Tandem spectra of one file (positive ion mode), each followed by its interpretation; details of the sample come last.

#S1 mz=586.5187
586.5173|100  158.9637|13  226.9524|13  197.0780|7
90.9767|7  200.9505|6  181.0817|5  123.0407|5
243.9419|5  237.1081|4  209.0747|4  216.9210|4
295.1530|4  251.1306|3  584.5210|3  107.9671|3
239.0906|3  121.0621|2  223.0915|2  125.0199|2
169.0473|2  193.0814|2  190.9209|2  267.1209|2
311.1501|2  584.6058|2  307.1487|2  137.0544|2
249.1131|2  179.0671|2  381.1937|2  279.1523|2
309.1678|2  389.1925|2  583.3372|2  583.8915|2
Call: Ion formula probably C36H69NNaO3+. This ion alone may not settle the call. RT = 10.9 min

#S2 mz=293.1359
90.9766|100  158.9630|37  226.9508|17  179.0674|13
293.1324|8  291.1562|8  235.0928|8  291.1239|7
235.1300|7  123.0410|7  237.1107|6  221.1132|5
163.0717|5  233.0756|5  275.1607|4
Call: Ion formula probably C14H22NaO5+. The call may need more than this one scan. Much of the strong signal is not assigned to this ion. RT = 10.9 min

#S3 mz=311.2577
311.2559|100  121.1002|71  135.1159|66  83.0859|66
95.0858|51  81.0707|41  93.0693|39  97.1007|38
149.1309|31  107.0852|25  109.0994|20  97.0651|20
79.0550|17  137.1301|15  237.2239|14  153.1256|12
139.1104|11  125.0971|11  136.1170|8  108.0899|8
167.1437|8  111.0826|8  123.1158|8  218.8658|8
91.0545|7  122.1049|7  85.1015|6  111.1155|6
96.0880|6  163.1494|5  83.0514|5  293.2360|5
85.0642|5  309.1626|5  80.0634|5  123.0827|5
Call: Tentatively the lipid MG 16:1 (C19H36O4, [M+H-H2O]+). RT = 7.3 min

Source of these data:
Organism or sample type: Mus musculus
Mass spectrometer: maXis
Preparation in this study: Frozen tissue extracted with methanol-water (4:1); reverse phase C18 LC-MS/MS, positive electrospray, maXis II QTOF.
Run details: material: small intestine; sex: female; treatment: gavage of labeled Tyr-CA; method: C18 reverse phase, ESI positive, maXis II; latitude and longitude as deposited: 32.88 N, 117.23 W; extract: methanol-water (4:1); medium: protein restricted
Study: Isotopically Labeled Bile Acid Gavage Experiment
Tags: bile acids, stable isotope labeling
Repository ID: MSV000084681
